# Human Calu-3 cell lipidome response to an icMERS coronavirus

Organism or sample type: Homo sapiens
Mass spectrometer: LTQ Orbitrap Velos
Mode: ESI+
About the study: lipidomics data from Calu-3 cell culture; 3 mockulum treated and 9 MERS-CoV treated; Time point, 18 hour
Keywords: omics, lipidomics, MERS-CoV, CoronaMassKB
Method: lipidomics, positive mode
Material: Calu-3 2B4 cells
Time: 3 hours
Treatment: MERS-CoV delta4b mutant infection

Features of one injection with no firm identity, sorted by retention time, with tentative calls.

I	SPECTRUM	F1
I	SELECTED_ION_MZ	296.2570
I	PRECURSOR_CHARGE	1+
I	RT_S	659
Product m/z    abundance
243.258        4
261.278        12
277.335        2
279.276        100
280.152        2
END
Best ion formula, uncertain: C18H34NO2+. Some main peaks are unassigned, so the spectrum may be mixed.

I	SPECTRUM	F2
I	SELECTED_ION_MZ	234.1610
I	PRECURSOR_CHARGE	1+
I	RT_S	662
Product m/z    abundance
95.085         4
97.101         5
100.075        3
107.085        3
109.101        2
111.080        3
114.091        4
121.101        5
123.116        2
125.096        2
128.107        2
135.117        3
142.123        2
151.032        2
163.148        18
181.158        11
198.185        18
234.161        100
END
[M+H]+ of C12H24ClNO; a weak lead is 12-chlorododecanamide, NC(=O)CCCCCCCCCCCCl or something close to it. (p = 0.64).
Structure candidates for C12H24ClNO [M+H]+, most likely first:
  12-chlorododecanamide, NC(=O)CCCCCCCCCCCCl: 0.64
  none of these: 0.36
Fragment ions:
  95.085 = C7H11+
  97.101 = C7H13+
  100.075 = C5H10NO+
  107.085 = C8H11+
  109.101 = C8H13+
  111.080 = C7H11O+
  114.091 = C6H12NO+
  121.101 = C9H13+
  123.116 = C9H15+
  125.096 = C8H13O+
  128.107 = C7H14NO+
  142.123 = C8H16NO+ (C4H9Cl lost)
  198.185 = C12H24NO+ (HCl lost)
  234.161 = C12H25ClNO+ (precursor)

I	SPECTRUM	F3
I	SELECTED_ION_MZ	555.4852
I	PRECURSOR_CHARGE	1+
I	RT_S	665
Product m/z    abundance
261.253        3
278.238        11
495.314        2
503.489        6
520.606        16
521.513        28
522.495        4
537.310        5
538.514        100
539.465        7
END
Best ion formula, uncertain: C36H63N2O2+. Another ion of the same compound would help confirm this. Some main peaks are unassigned, so the spectrum may be mixed.

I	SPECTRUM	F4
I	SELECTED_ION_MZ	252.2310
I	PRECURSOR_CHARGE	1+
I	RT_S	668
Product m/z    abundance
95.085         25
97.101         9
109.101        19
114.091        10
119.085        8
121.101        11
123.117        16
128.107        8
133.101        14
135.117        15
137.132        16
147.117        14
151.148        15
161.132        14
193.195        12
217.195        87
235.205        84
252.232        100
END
Ion C16H30NO+, likely [M+H]+ of C16H29NO; structure open. (p = 0.85).
Fragment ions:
  95.085 = C7H11+
  97.101 = C7H13+
  109.101 = C8H13+
  114.091 = C6H12NO+
  119.085 = C9H11+
  121.101 = C9H13+
  123.117 = C9H15+
  128.107 = C7H14NO+
  133.101 = C10H13+
  135.117 = C10H15+
  137.132 = C10H17+
  151.148 = C11H19+
  193.195 = C14H25+ (C2H5NO lost)
  217.195 = C16H25+ (H2O + NH3 lost)
  235.205 = C16H27O+ (NH3 lost)
  252.232 = C16H30NO+ (precursor)

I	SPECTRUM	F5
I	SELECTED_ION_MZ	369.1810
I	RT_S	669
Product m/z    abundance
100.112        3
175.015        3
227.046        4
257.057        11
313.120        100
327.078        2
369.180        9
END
Best ion formula, uncertain: C21H25N2O4+. A better scan would help confirm this.

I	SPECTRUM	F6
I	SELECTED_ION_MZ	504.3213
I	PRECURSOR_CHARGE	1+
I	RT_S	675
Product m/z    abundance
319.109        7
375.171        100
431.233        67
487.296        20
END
Best ion formula, uncertain: C29H47NO4P+. (p = 0.59).
Structure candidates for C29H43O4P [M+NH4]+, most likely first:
  CC(C)(C)c1cc2c(c(C(C)(C)C)c1)OP(=O)(O)Oc1c(cc(C(C)(C)C)cc1C(C)(C)C)C2: 0.47
  none of these: 0.53
Fragment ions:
  319.109 = C17H20O4P+
  375.171 = C21H28O4P+
  431.233 = C25H36O4P+ (C4H11N lost)
  487.296 = C29H44O4P+ (NH3 lost)

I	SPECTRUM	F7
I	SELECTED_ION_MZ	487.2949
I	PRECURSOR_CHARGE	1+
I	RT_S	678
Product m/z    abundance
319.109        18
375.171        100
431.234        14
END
[M+H]+ of C29H43O4P; best candidate, uncertain: CC(C)(C)c1cc2c(c(C(C)(C)C)c1)OP(=O)(O)Oc1c(cc(C(C)(C)C)cc1C(C)(C)C)C2. Likely class: Organic phosphoric acids and derivatives. (p = 0.54).
Structure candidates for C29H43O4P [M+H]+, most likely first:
  CC(C)(C)c1cc2c(c(C(C)(C)C)c1)OP(=O)(O)Oc1c(cc(C(C)(C)C)cc1C(C)(C)C)C2: 0.54
  CC(C)(C)c1ccc2c(C(C)(C)C)c1Cc1c(C(C)(C)C)ccc(c1C(C)(C)C)OP(=O)(O)O2: 0.04
  COP1(=O)Oc2c(cc(C(C)(C)C)cc2C(C)(C)C)-c2cc(C(C)(C)C)cc(C(C)(C)C)c2O1: 0.04
  CC(C)(C)c1cc2c(c(C(C)(C)C)c1)Cc1c(cc(C(C)(C)C)cc1C(C)(C)C)OP(=O)(O)O2: 0.04
  none of these: 0.34
Fragment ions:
  319.109 = C17H20O4P+
  375.171 = C21H28O4P+
  431.234 = C25H36O4P+ (C4H8 lost)

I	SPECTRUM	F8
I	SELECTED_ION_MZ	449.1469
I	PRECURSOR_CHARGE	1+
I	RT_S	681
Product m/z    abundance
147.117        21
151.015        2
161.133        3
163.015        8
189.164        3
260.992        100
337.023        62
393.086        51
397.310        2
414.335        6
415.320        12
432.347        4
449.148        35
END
Ranked ion formulas (unconfirmed): C19H31O8P2+ 0.31. Mass differences fit C4H8 to 393.086. By mass alone: 147.117 C11H15+.
